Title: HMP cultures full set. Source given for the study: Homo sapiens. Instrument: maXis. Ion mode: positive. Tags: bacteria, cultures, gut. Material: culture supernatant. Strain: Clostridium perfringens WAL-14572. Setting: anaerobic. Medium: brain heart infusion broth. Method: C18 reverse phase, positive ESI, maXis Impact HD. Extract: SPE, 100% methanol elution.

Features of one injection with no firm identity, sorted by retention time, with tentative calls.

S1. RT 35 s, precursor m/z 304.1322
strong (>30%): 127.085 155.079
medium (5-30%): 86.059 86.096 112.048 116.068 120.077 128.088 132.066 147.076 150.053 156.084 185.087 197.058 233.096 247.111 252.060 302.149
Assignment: Tentative composition C12H22N3O4S+. This scan alone may not settle the call.
Peaks:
m/z 247.111 C10H19N2O3S+
m/z 233.096 C9H17N2O3S+
m/z 197.058 C5H13N2O4S+
m/z 147.076 C5H11N2O3+
m/z 132.066 C5H10NO3+
m/z 127.085 C6H11N2O+
m/z 120.077 C3H10N3O2+
m/z 86.096 C5H12N+
m/z 86.059 C4H8NO+

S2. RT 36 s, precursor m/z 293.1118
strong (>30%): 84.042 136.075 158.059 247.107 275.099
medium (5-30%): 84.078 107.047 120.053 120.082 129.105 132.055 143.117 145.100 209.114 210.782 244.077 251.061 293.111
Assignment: Tentative composition C14H17N2O5+. This scan alone may not settle the call.

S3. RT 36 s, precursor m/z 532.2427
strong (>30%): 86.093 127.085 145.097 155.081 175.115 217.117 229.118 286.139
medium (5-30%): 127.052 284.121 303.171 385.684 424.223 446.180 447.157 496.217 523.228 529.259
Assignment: No formula scored well. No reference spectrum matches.

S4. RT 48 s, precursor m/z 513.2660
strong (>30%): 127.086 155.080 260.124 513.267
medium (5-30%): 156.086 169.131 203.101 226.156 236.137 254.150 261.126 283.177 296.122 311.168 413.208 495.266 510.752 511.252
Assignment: [M+H]+ of C22H36N6O8; a weak lead is CC(C)C(NC(=O)C1CCCN1C(=O)CN)C(=O)NCC(=O)N1CCCC1C(=O)NC(CO)C(=O)O or something close to it.
Peaks:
m/z 513.267 precursor
m/z 413.208 C21H27N5O4+•
m/z 296.122 C13H18N3O5+
m/z 283.177 C13H23N4O3+
m/z 260.124 C10H18N3O5+
m/z 254.150 C12H20N3O3+
m/z 203.101 C8H15N2O4+
m/z 155.080 C7H11N2O2+
m/z 127.086 C6H11N2O+
Structure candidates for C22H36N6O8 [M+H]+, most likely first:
CC(C)C(NC(=O)C1CCCN1C(=O)CN)C(=O)NCC(=O)N1CCCC1C(=O)NC(CO)C(=O)O: 69%
something else: 31%

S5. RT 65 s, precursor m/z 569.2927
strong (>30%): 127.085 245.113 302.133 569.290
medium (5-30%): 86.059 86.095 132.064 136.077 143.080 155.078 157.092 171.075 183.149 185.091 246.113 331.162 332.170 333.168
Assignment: By mass alone: 132.064 C5H10NO3+, 86.095 C5H12N+, 86.059 C4H8NO+. No formula scored well. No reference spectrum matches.

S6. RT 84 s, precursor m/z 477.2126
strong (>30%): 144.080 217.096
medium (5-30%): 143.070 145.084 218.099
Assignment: Tentative composition C26H29N4O5+.
Peaks:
m/z 217.096 C12H13N2O2+
m/z 144.080 C10H10N+
m/z 143.070 C7H11O3+

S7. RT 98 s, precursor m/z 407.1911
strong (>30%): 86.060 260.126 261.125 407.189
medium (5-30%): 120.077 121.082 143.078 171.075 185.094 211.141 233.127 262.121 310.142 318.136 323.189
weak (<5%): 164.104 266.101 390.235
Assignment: Ion C19H27N4O6+, likely [M+H]+ of C19H26N4O6; structure open. This scan alone may not settle the call.
Peaks:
m/z 407.189 precursor
m/z 266.101 C13H16NO5+
m/z 262.121 C18H16NO+
m/z 261.125 C17H15N3+•
m/z 233.127 C13H17N2O2+
m/z 211.141 C6H19N4O4+
m/z 171.075 C7H11N2O3+
m/z 86.060 C4H8NO+

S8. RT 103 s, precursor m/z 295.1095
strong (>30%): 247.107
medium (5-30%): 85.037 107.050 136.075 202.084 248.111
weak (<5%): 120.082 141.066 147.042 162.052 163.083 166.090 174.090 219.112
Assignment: [M+H]+ of C14H18N2O3S; probably CSCCC1NC(=O)C(Cc2ccc(O)cc2)NC1=O or a near isomer.
Peaks:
m/z 247.107 C13H15N2O3+
m/z 174.090 C11H12NO+
m/z 136.075 C8H10NO+
m/z 107.050 C7H7O+
Structure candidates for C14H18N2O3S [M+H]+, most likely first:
CSCCC1NC(=O)C(Cc2ccc(O)cc2)NC1=O: 72%
something else: 28%

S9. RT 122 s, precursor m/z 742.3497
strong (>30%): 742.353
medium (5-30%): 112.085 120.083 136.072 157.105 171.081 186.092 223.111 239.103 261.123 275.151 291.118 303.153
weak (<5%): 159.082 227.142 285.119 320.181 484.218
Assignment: Tentative composition C34H48N9O10+. This scan alone may not settle the call.
Peaks:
m/z 742.353 precursor
m/z 261.123 C14H17N2O3+
m/z 227.142 C16H19O+
m/z 223.111 C16H15O+
m/z 186.092 C12H12NO+
m/z 171.081 C12H11O+
m/z 136.072 C3H10N3O3+

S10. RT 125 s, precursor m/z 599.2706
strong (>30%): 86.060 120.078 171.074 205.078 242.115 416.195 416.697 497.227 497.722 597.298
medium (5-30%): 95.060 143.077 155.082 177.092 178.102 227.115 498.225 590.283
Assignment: By mass alone: 95.060 C5H7N2+, 86.060 C4H8NO+. No formula scored well. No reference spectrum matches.

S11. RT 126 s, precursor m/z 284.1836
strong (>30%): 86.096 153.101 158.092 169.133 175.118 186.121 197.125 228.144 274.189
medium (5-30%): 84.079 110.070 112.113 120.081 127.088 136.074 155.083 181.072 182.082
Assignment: By mass alone: 120.081 C8H10N+, 112.113 C7H14N+, 86.096 C5H12N+. No formula scored well. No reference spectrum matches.

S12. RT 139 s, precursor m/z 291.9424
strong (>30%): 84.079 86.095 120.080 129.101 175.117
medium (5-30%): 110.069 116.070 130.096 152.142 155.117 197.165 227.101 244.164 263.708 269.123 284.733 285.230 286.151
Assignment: By mass alone: 86.095 C5H12N+, 84.079 C5H10N+. No formula scored well. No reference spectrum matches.

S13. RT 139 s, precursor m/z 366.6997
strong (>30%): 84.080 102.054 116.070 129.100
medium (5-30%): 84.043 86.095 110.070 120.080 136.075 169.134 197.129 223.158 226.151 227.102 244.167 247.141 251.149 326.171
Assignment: By mass alone: 120.080 C8H10N+, 116.070 C5H10NO2+, 102.054 C4H8NO2+, 84.080 C5H10N+. No formula scored well. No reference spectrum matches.

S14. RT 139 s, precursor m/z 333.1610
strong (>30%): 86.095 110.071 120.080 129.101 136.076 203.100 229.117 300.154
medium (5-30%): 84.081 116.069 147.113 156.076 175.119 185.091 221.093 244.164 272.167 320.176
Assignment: By mass alone: 136.076 C8H10NO+, 116.069 C5H10NO2+, 86.095 C5H12N+, 84.081 C5H10N+. No formula scored well. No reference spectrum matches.

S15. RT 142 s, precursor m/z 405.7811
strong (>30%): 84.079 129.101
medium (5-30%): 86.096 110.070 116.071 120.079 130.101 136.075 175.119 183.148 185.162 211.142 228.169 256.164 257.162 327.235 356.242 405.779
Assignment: By mass alone: 116.071 C5H10NO2+, 86.096 C5H12N+, 84.079 C5H10N+. No formula scored well. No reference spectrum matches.
